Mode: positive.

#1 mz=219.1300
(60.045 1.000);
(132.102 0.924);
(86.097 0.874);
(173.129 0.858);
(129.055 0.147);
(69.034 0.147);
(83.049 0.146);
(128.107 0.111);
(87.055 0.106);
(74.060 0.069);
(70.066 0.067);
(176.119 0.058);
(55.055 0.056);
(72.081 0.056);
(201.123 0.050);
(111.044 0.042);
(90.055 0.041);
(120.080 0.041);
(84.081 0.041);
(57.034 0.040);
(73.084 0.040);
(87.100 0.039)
No annotation. RT 0.5 min.

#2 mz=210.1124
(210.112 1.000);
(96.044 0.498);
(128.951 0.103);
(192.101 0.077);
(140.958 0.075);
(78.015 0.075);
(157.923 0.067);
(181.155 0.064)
Ion C11H16NO3+, likely [M+H]+ of C11H15NO3; structure open. RT 1.4 min.

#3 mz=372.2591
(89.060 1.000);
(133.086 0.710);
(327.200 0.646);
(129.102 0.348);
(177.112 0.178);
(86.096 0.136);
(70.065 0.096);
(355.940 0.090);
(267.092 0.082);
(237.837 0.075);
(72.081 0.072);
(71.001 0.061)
Ion C16H38NO8+, likely [M+NH4]+ of C16H34O8; structure open. Likely class: Organooxygen compounds. RT 2.2 min.
Ranked candidates for C16H34O8 [M+NH4]+: CCOCCOCCOCCOCCOCCOCCOCCO: 0.30 | CCC(O)COCCOCCOCCOCCOCCOCCO: 0.05 | other: 0.65

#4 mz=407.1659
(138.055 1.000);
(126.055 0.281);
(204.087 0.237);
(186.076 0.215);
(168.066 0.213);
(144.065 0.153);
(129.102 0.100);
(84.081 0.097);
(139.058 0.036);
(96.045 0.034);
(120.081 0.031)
Mass differences fit C8H13NO5 to 204.087. Tentatively NAGOS-2, CC(=O)NC1C(O)OC(CO)C(OC2OC(CO)C(O)C(O)C2NC(C)=O)C1O (C16H28N2O11, [M+H-H2O]+). Likely class: Organooxygen compounds. RT 2.4 min.
Ranked candidates for C16H28N2O11 [M+H-H2O]+: NAGOS-2, CC(=O)NC1C(O)OC(CO)C(OC2OC(CO)C(O)C(O)C2NC(C)=O)C1O: 0.67 | GlcpNAc-(1->3)-GalpNAc, CC(=O)NC1C(OC2C(O)C(CO)OC(O)C2NC(C)=O)OC(CO)C(O)C1O: 0.07 | CC(=O)NC1C(O)OC(COC2OC(CO)C(O)C(O)C2NC(C)=O)C(O)C1O: 0.03 | other: 0.23

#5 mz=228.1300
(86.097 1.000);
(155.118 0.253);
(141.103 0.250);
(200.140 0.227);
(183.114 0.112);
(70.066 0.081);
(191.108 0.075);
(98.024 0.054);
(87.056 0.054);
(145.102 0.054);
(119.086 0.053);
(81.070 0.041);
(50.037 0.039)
Small ions: 155.118 C8H15N2O+, 86.097 C5H12N+. Commonly read as 86.097 (leucine or isoleucine immonium), though other structures fit. RT 2.6 min.

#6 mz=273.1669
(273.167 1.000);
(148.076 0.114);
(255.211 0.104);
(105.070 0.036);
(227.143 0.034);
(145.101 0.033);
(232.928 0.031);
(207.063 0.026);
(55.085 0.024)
The ion is C12H26NaO5+. Another ion of the same compound would help confirm this. RT 3.0 min.

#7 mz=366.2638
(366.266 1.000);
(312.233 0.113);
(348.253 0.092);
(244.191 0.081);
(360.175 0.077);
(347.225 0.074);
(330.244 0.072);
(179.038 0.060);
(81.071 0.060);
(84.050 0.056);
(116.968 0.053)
Mass differences fit H2O to 348.253, 2 H2O to 330.244, 3 H2O to 312.233. The ion is C21H36NO4+. RT 3.2 min.

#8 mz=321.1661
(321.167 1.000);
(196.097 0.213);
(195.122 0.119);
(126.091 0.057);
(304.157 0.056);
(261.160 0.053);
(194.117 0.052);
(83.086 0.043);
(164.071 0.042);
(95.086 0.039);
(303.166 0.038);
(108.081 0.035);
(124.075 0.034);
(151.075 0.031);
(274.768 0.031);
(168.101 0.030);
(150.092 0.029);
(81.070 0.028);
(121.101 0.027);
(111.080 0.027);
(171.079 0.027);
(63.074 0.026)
Small ions: 126.091 C7H12NO+, 124.075 C7H10NO+, 108.081 C7H10N+, 95.086 C7H11+, 83.086 C6H11+. RT 3.4 min.

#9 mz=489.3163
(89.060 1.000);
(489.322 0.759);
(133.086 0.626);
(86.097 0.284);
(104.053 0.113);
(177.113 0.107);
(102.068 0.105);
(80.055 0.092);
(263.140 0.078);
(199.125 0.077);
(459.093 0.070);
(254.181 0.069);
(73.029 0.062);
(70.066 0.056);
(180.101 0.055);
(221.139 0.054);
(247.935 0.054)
Small ions: 133.086 C6H13O3+, 89.060 C4H9O2+, 86.097 C5H12N+, 73.029 C3H5O2+, 70.066 C4H8N+. Commonly read as 133.086 (polyethylene glycol unit), 89.060 (polyethylene glycol unit), 86.097 (leucine or isoleucine immonium), though other structures fit. Formula candidates: C24H45N2O8+ 0.45. RT 3.5 min.

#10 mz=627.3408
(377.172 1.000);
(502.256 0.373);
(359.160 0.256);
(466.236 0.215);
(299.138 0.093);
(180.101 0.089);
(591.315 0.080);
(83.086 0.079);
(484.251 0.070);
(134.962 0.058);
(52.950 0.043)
Fragment formulas: 502.256 C26H36N3O7+, 377.172 C19H25N2O6+. Best ion formula, uncertain: C33H47N4O8+. RT 3.7 min.

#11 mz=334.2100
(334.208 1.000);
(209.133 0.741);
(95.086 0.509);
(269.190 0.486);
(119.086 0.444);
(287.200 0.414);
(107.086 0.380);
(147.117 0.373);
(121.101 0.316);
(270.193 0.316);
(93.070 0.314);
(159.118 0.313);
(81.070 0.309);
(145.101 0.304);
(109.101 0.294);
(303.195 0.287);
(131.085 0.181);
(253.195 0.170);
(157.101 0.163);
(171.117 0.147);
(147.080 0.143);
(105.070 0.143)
Best ion formula, uncertain: C20H29O4+. The selected precursor is its M+1 isotope peak. RT 4.0 min.

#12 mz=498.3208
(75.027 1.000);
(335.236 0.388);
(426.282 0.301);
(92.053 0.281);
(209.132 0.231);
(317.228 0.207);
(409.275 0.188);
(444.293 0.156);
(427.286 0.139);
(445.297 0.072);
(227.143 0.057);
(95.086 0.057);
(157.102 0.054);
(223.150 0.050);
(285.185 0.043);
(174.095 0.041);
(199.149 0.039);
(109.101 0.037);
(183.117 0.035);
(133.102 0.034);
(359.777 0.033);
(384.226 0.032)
Small ions: 157.102 C12H13+, 95.086 C7H11+. RT 4.2 min.

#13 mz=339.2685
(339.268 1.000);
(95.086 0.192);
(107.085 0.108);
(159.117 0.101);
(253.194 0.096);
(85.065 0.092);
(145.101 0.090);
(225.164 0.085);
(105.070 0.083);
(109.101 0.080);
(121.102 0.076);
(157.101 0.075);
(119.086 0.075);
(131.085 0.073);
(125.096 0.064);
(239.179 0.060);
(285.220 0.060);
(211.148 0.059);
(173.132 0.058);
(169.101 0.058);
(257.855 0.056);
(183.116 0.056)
Best ion formula, uncertain: C24H35O+. RT 4.5 min.

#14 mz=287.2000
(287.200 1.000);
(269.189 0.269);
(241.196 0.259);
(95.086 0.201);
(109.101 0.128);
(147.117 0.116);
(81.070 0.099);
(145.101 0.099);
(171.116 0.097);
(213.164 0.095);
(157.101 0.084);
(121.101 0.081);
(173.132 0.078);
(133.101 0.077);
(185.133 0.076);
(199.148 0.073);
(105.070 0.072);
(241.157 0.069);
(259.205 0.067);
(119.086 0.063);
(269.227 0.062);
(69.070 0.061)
Mass differences fit H2O to 269.189, CO to 259.205, CH2O2 to 241.196, C2H6O to 241.157. Peaks explained: 241.196 C18H25+, 109.101 C8H13+, 95.086 C7H11+. The ion is C19H27O2+. RT 4.6 min.

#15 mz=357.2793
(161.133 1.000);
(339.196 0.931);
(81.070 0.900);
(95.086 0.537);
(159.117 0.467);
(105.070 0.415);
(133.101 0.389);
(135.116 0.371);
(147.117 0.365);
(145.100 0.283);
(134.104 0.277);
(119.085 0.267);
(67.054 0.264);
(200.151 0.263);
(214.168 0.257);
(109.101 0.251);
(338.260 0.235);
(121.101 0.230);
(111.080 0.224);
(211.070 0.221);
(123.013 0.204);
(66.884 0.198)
Best ion formula, uncertain: C24H37O2+. RT 4.7 min.

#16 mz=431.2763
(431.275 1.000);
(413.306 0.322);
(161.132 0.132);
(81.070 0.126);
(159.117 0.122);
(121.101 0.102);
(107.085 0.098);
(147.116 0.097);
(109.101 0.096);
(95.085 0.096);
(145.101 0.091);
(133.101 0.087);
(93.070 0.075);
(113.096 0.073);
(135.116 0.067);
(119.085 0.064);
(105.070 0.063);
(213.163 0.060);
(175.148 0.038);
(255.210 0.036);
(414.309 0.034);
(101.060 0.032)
Assigned ions: 161.132 C12H17+, 159.117 C12H15+, 147.116 C11H15+, 121.101 C9H13+, 107.085 C8H11+, 81.070 C6H9+. Ion C24H40NaO5+, likely [M+Na]+ of C24H40O5; structure open. Likely class: Steroids and steroid derivatives. RT 4.7 min.

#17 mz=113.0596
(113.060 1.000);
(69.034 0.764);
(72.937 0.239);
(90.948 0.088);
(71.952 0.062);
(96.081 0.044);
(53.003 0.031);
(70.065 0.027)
[M+H-H2O]+ of C6H10O3, probably (Hydroxyethyl)methacrylate, C=C(C)C(=O)OCCO. RT 4.9 min.
Ranked candidates for C6H10O3 [M+H-H2O]+: (Hydroxyethyl)methacrylate, C=C(C)C(=O)OCCO: 0.71 | other: 0.29

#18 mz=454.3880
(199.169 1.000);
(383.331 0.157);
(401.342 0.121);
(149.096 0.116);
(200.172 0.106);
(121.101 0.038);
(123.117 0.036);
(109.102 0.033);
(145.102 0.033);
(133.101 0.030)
Tentatively 5beta-cholestane-3alpha,7alpha,12alpha,26-tetrol, CC(CO)CCCC(C)C1CCC2C3C(O)CC4CC(O)CCC4(C)C3CC(O)C12C or a related isomer (C27H48O4, [M+NH4]+). Likely class: Steroids and steroid derivatives. RT 6.0 min.
Ranked candidates for C27H48O4 [M+NH4]+: 5beta-cholestane-3alpha,7alpha,12alpha,26-tetrol, CC(CO)CCCC(C)C1CCC2C3C(O)CC4CC(O)CCC4(C)C3CC(O)C12C: 0.14 | 5beta-Cholestane-3alpha,7alpha,12alpha,23-tetrol, CC(C)CC(O)CC(C)C1CCC2C3C(O)CC4CC(O)CCC4(C)C3CC(O)C12C: 0.06 | 5beta-cholestane-3alpha,7alpha,12alpha,24-tetrol, CC(C)C(O)CCC(C)C1CCC2C3C(O)CC4CC(O)CCC4(C)C3CC(O)C12C: 0.05 | CCC1C(O)C2C(CC(O)C3(C)C(C(C)CC(C)CO)CCC23)C2(C)CCC(O)CC12: 0.04 | Cholestane-3,7,12,25-tetrol, CC(CCCC(C)(C)O)C1CCC2C3C(O)CC4CC(O)CCC4(C)C3CC(O)C12C: 0.03 | other: 0.68

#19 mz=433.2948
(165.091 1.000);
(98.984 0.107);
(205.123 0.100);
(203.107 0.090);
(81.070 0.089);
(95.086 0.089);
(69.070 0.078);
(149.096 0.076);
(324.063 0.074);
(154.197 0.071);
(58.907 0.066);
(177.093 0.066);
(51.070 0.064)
Best ion formula, uncertain: C26H41O5+. RT 6.1 min.

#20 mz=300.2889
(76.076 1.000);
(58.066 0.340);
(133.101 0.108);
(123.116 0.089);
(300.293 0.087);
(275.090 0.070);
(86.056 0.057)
Fragments: 76.076 C3H10NO+, 58.066 C3H8N+. Tentatively N-(2-hydroxypropyl)pentadecanamide, CCCCCCCCCCCCCCC(=O)NCC(C)O or a related isomer (C18H37NO2, [M+H]+). Likely class: Fatty Acyls. RT 7.1 min.
Ranked candidates for C18H37NO2 [M+H]+: N-(2-hydroxypropyl)pentadecanamide, CCCCCCCCCCCCCCC(=O)NCC(C)O: 0.65 | N-(3-hydroxypropyl)pentadecanamide, CCCCCCCCCCCCCCC(=O)NCCCO: 0.13 | other: 0.22

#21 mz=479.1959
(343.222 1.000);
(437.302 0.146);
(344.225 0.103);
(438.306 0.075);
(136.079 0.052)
No confident match or formula. RT 7.2 min.

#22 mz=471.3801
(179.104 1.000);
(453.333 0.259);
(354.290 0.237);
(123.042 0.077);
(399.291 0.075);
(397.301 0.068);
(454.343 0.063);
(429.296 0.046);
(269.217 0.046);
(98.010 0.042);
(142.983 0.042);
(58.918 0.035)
Not annotated. RT 7.8 min.

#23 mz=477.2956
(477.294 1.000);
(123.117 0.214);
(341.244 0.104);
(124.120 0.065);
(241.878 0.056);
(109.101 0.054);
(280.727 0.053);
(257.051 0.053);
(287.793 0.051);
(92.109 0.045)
Small ions: 123.117 C9H15+, 109.101 C8H13+. RT 8.0 min.

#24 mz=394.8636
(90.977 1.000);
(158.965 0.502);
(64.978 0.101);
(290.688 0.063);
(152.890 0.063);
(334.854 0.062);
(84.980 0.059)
Reads as inorganic or metal-containing ion. RT 9.7 min.

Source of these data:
Source: Rattus norvegicus
Acquired on: Q Exactive
Preparation in this study: Fecal extracts analysed by reversed-phase C18 LC-MS/MS on a Q Exactive in positive mode.
Treatment: prebiotic diet
Material: feces
Setting: chronic disruption of rhythms
Project: ONR Primary - Rat - fecal
Keywords: ONR, Stool, metabolomics, sleep, GNPS
